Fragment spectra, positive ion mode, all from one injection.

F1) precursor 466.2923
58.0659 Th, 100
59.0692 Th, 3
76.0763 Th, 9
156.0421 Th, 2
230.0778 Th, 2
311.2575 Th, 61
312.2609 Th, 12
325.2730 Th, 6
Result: Low-mass fragments fit 76.0763 C3H10NO+, 58.0659 C3H8N+. No confident formula. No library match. Eluted at 14.7 min.

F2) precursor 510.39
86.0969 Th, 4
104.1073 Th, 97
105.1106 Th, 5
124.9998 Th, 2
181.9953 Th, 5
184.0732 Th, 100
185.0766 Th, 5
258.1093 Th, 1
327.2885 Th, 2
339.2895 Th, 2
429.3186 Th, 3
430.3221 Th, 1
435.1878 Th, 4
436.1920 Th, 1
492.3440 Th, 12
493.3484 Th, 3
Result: Low-mass fragments fit 104.1073 C5H14NO+. Often a marker: 104.1073 (choline); isomers are possible. No confident formula. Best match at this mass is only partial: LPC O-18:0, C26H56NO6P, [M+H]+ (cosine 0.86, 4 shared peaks). Eluted at 14.7 min.

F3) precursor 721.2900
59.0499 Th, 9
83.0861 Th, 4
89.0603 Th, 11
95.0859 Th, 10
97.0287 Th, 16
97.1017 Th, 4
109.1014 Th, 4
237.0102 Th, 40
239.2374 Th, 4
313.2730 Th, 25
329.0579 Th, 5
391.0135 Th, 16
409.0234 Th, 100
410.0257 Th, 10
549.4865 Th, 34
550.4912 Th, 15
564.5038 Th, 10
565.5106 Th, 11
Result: Low-mass fragments fit 97.0287 C5H5O2+, 95.0859 C7H11+, 89.0603 C4H9O2+, 59.0499 C3H7O+. No confident formula. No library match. Eluted at 14.8 min.

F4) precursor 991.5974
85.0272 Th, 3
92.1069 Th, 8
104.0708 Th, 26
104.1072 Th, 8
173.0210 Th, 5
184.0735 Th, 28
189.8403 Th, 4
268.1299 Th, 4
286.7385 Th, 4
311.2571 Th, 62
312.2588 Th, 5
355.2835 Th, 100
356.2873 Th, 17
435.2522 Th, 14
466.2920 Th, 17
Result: Low-mass fragments fit 104.1072 C5H14NO+, 104.0708 C4H10NO2+. No confident formula. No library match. Eluted at 14.7 min.

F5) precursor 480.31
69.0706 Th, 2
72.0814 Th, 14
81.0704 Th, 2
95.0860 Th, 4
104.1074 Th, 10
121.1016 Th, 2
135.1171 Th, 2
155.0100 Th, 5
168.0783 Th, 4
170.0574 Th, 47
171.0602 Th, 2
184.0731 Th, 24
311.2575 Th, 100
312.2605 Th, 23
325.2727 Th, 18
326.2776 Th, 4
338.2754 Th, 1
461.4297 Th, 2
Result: Low-mass fragments fit 104.1074 C5H14NO+, 72.0814 C4H10N+. No confident formula. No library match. Eluted at 14.8 min.

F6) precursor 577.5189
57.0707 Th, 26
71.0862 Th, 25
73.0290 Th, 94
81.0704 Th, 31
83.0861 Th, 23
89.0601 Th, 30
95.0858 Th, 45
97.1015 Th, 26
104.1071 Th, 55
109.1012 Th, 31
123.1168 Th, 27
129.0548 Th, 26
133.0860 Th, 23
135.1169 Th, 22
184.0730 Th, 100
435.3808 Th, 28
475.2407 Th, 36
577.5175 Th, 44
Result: Low-mass fragments fit 135.1169 C10H15+, 133.0860 C6H13O3+, 129.0548 C6H9O3+, 123.1168 C9H15+, 109.1012 C8H13+, 104.1071 C5H14NO+, 97.1015 C7H13+, 95.0858 C7H11+, 89.0601 C4H9O2+, 83.0861 C6H11+, 81.0704 C6H9+, 73.0290 C3H5O2+, 71.0862 C5H11+, 57.0707 C4H9+. Often a marker: 133.0860 (polyethylene glycol unit), 104.1071 (choline), 89.0601 (polyethylene glycol unit); isomers are possible. No confident formula. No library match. Eluted at 14.7 min.

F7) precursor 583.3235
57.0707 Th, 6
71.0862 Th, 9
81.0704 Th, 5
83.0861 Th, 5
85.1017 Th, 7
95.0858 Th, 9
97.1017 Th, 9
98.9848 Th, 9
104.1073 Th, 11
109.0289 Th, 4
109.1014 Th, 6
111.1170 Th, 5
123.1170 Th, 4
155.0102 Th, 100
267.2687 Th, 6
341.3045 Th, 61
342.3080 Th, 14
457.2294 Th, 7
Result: Low-mass fragments fit 111.1170 C8H15+, 109.1014 C8H13+, 104.1073 C5H14NO+, 97.1017 C7H13+, 95.0858 C7H11+, 85.1017 C6H13+, 83.0861 C6H11+, 71.0862 C5H11+, 57.0707 C4H9+. No confident formula. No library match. Eluted at 15.0 min.

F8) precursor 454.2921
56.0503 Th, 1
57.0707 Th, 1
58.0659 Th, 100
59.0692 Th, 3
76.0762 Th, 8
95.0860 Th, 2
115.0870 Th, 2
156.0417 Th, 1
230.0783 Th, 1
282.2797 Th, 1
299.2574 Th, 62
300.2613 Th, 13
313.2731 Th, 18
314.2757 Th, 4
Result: Low-mass fragments fit 76.0762 C3H10NO+, 58.0659 C3H8N+. No confident formula. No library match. Eluted at 14.9 min.

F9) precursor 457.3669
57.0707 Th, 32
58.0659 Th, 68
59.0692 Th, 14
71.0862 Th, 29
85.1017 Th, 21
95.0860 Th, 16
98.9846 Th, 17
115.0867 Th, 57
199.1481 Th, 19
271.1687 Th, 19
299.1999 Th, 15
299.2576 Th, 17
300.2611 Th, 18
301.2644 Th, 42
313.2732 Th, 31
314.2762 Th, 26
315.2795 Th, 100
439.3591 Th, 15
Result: Low-mass fragments fit 115.0867 C5H11N2O+, 95.0860 C7H11+, 85.1017 C6H13+, 71.0862 C5H11+, 58.0659 C3H8N+, 57.0707 C4H9+. No confident formula. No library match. Eluted at 14.8 min.

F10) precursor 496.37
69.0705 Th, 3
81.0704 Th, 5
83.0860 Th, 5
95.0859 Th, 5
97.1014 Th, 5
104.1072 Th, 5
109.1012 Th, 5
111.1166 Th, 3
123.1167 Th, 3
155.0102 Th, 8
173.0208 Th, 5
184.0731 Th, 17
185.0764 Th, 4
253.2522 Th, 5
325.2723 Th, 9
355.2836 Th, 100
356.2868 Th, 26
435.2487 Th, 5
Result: Low-mass fragments fit 109.1012 C8H13+, 104.1072 C5H14NO+, 97.1014 C7H13+, 95.0859 C7H11+, 83.0860 C6H11+, 81.0704 C6H9+. No confident formula. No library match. Eluted at 14.7 min.

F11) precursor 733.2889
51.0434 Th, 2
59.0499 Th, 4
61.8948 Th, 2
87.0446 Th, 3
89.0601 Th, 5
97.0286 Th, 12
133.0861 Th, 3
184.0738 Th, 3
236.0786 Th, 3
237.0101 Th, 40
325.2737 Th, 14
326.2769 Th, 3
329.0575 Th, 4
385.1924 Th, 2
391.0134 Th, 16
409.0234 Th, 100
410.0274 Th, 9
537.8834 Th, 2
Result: Low-mass fragments fit 97.0286 C5H5O2+, 89.0601 C4H9O2+. No confident formula. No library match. Eluted at 14.6 min.

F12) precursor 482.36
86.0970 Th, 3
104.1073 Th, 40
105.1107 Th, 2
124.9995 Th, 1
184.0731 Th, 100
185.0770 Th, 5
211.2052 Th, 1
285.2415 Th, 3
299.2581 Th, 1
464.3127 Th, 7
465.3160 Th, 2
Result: Low-mass fragments fit 104.1073 C5H14NO+. Often a marker: 104.1073 (choline); isomers are possible. No confident formula. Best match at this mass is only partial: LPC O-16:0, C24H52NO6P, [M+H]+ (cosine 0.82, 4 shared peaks). Eluted at 15.1 min.

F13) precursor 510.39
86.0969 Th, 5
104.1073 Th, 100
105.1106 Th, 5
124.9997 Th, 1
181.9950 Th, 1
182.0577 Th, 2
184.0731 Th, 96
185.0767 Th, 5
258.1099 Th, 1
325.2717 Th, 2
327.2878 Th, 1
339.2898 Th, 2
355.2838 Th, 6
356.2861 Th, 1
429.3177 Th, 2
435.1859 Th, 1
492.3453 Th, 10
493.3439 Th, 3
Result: Low-mass fragments fit 104.1073 C5H14NO+, 86.0969 C5H12N+. Often a marker: 104.1073 (choline); isomers are possible. No confident formula. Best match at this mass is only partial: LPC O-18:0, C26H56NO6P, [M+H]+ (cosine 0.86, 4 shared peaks). Eluted at 14.8 min.

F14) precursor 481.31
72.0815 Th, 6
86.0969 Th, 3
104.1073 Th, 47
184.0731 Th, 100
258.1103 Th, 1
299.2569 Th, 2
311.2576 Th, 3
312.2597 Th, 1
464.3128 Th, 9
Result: Low-mass fragments fit 104.1073 C5H14NO+, 72.0815 C4H10N+. Often a marker: 104.1073 (choline); isomers are possible. No confident formula. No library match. Eluted at 15.1 min.

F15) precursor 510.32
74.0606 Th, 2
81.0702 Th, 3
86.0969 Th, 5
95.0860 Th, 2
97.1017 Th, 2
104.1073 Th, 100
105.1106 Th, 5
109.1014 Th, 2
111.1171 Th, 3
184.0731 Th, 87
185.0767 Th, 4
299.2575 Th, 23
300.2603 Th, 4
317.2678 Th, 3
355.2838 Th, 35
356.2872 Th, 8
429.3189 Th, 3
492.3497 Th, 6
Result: Low-mass fragments fit 104.1073 C5H14NO+, 86.0969 C5H12N+. Often a marker: 104.1073 (choline); isomers are possible. No confident formula. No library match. Eluted at 15.1 min.

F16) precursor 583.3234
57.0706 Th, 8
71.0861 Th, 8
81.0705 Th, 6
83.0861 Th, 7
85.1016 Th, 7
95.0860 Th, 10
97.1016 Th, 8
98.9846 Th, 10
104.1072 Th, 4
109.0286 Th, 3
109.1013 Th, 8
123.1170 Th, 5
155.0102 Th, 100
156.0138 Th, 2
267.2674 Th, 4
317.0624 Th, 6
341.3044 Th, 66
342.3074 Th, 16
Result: Low-mass fragments fit 109.1013 C8H13+, 97.1016 C7H13+, 95.0860 C7H11+, 85.1016 C6H13+, 83.0861 C6H11+, 81.0705 C6H9+, 71.0861 C5H11+, 57.0706 C4H9+. No confident formula. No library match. Eluted at 14.6 min.

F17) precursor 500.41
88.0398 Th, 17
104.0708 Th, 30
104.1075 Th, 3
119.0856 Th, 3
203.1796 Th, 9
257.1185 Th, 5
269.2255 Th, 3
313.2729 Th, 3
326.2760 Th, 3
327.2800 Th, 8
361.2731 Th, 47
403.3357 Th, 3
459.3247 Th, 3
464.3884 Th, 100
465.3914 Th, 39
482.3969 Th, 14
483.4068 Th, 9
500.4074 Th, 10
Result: Low-mass fragments fit 104.0708 C4H10NO2+, 88.0398 C3H6NO2+. No confident formula. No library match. Eluted at 14.8 min.

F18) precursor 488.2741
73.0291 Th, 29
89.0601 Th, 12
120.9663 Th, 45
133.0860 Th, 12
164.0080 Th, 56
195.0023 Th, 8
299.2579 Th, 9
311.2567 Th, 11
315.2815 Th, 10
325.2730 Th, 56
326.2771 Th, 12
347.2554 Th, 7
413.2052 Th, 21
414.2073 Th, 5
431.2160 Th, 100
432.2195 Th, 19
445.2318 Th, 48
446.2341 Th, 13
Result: Low-mass fragments fit 89.0601 C4H9O2+, 73.0291 C3H5O2+. No confident formula. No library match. Eluted at 14.8 min.

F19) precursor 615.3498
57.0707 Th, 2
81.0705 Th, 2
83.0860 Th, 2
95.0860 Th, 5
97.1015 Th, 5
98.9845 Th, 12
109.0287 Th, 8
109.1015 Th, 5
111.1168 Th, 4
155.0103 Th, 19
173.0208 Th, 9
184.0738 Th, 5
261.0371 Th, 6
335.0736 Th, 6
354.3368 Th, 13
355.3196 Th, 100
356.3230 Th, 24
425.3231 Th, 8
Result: Low-mass fragments fit 109.1015 C8H13+, 109.0287 C6H5O2+, 97.1015 C7H13+, 95.0860 C7H11+. No confident formula. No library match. Eluted at 14.8 min.

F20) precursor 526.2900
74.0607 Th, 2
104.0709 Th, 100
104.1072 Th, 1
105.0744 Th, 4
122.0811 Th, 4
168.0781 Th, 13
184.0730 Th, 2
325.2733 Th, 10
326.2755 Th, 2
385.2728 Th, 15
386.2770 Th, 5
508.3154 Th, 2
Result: Low-mass fragments fit 104.0709 C4H10NO2+. No confident formula. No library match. Eluted at 14.7 min.

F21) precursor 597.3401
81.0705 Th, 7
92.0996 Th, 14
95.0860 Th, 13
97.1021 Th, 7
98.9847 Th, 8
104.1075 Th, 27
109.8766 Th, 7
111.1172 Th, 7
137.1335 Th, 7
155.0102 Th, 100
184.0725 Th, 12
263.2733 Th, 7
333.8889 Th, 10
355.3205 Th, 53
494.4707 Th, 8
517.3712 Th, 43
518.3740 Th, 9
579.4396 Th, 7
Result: Low-mass fragments fit 137.1335 C10H17+, 111.1172 C8H15+, 104.1075 C5H14NO+, 97.1021 C7H13+, 95.0860 C7H11+, 81.0705 C6H9+. Often a marker: 104.1075 (choline); isomers are possible. No confident formula. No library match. Eluted at 14.5 min.

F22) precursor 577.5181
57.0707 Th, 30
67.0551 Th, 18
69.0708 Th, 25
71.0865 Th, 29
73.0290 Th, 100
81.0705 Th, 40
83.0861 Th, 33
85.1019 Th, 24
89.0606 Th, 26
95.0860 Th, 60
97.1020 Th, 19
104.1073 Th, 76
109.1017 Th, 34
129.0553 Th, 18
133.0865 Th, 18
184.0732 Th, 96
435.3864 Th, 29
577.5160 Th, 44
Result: Low-mass fragments fit 133.0865 C6H13O3+, 129.0553 C6H9O3+, 109.1017 C8H13+, 104.1073 C5H14NO+, 97.1020 C7H13+, 95.0860 C7H11+, 89.0606 C4H9O2+, 85.1019 C6H13+, 83.0861 C6H11+, 81.0705 C6H9+, 73.0290 C3H5O2+. Often a marker: 133.0865 (polyethylene glycol unit), 104.1073 (choline), 89.0606 (polyethylene glycol unit); isomers are possible. No confident formula. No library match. Eluted at 14.9 min.

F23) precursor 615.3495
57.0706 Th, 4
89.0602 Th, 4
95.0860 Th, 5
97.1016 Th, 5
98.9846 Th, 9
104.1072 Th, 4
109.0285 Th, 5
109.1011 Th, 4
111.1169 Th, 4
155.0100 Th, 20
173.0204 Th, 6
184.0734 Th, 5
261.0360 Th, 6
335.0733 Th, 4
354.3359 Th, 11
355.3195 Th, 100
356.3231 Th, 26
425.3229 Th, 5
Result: Low-mass fragments fit 109.0285 C6H5O2+, 95.0860 C7H11+. No confident formula. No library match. Eluted at 15.1 min.

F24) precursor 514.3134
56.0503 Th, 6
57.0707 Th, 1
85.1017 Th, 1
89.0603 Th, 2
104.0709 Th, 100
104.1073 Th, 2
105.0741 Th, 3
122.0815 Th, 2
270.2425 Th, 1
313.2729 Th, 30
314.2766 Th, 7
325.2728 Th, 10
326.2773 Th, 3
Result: Low-mass fragments fit 104.0709 C4H10NO2+, 56.0503 C3H6N+. No confident formula. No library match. Eluted at 14.5 min.

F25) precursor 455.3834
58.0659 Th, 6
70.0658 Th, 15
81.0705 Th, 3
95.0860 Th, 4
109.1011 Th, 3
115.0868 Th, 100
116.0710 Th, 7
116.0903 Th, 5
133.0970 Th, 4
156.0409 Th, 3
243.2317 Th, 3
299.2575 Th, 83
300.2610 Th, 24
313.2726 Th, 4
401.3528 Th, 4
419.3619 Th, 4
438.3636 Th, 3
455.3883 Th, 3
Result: Low-mass fragments fit 116.0710 C5H10NO2+, 115.0868 C5H11N2O+, 70.0658 C4H8N+, 58.0659 C3H8N+. Often a marker: 70.0658 (proline immonium); isomers are possible. No confident formula. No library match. Eluted at 14.6 min.

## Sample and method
Sample origin: Theonella swinhoei
MS platform: Q Exactive
Preparation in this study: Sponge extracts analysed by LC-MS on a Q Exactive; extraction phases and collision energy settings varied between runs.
Study: Theonella swinhoei (white chemotype)
Repository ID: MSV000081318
